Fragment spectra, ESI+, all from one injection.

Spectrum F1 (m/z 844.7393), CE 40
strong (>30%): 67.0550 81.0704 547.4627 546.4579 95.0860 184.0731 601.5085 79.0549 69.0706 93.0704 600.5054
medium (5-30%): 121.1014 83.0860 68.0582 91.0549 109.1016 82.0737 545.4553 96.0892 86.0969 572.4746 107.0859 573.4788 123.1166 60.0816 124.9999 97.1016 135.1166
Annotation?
Low-mass fragments fit 135.1166 C10H15+, 123.1166 C9H15+, 121.1014 C9H13+, 109.1016 C8H13+, 107.0859 C8H11+, 97.1016 C7H13+, 95.0860 C7H11+, 93.0704 C7H9+, 91.0549 C7H7+, 86.0969 C5H12N+, 83.0860 C6H11+, 81.0704 C6H9+, 79.0549 C6H7+, 69.0706 C5H9+, 67.0550 C5H7+, 60.0816 C3H10N+. Commonly read as 91.0549 (benzyl or tropylium), though other structures fit. Formula: undetermined. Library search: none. Elutes at 15.2 min.

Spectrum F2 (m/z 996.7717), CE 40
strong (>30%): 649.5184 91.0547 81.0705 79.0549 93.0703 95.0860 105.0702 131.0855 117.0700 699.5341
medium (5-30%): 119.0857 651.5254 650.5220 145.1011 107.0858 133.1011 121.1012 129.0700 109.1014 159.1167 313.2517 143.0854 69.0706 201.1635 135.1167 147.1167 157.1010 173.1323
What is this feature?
Low-mass fragments fit 173.1323 C13H17+, 159.1167 C12H15+, 157.1010 C12H13+, 147.1167 C11H15+, 145.1011 C11H13+, 143.0854 C11H11+, 135.1167 C10H15+, 133.1011 C10H13+, 131.0855 C10H11+, 129.0700 C10H9+, 121.1012 C9H13+, 119.0857 C9H11+, 117.0700 C9H9+, 109.1014 C8H13+, 107.0858 C8H11+, 105.0702 C8H9+, 95.0860 C7H11+, 93.0703 C7H9+, 91.0547 C7H7+, 81.0705 C6H9+, 79.0549 C6H7+, 69.0706 C5H9+. Commonly read as 91.0547 (benzyl or tropylium), though other structures fit. Formula: undetermined. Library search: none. The spectrum may be mixed. Elutes at 15.4 min.

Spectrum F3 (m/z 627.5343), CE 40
strong (>30%): 67.0550 [C5H7+] 81.0705 [C6H9+] 627.5342 [C41H71O4+ (precursor)] 95.0860 [C7H11+] 79.0549 [C6H7+]
medium (5-30%): 93.0703 [C7H9+] 109.1015 [C8H13+] 69.0706 [C5H9+] 55.0551 [C4H7+] 91.0547 [C7H7+] 121.1013 [C9H13+] 107.0858 [C8H11+] 83.0861 [C6H11+] 123.1169 [C9H15+] 105.0703 [C8H9+] 291.2679 [C20H35O+] 119.0856 [C9H11+] 97.1016 [C7H13+] 135.1167 [C10H15+] 133.1011 [C10H13+] 263.2363 [C18H31O+]
weak (<5%): 53.0395 [C4H5+] 65.0394 [C5H5+] 137.1323 147.1167 149.1322 71.0862 57.0708
Annotation?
C41H71O4+; most likely C41H72O5 as [M+H-H2O]+. No structure assigned. Class: Glycerolipids. (p = 0.87). Elutes at 15.5 min.

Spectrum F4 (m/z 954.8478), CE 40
strong (>30%): 102.1281 74.0971
medium (5-30%): 85.1017 [C6H13+] 75.1004
Best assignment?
Tentative composition C61H112NO6+. (p = 0.90). Elutes at 15.6 min.

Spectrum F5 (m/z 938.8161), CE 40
strong (>30%): 88.1126
medium (5-30%): 262.2525 [C18H32N+] 139.1207 426.4609 135.1736 69.8850
What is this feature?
Tentative composition C60H108NO6+. (p = 0.82). Elutes at 15.6 min.

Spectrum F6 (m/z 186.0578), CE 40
strong (>30%): 186.0578 [C8H12NO2S+ (precursor)] 106.0654 [C7H8N+ (loss of CH4O2S)]
medium (5-30%): 93.0578 [C6H7N+•] 168.0472
weak (<5%): 84.9602 115.9539 126.1282 98.0967 133.9644
What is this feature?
Tentative composition C8H12NO2S+. The call may need more than this one scan. (p = 0.56). Elutes at 15.7 min.

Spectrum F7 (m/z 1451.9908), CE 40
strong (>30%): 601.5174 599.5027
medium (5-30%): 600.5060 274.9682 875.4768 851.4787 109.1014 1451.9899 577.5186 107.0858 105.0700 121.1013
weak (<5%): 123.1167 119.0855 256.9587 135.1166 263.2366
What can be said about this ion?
The ion is C81H145O17P2+. Much of the strong signal is not assigned to this ion. Elutes at 15.7 min.

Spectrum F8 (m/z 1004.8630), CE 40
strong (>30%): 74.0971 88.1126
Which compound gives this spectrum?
Tentative composition C65H114NO6+. (p = 0.82). Elutes at 15.8 min.

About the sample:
Organism or sample type: Mus musculus
Instrument: Thermo Q Exactive Plus Orbitrap
Sample: treatment: sham surgery (control); method: positive ion mode, reversed phase C18; time: 3 days post-surgery; material: heart; genotype: Fgf21 floxed control (wild type); surgery: Sham
Title: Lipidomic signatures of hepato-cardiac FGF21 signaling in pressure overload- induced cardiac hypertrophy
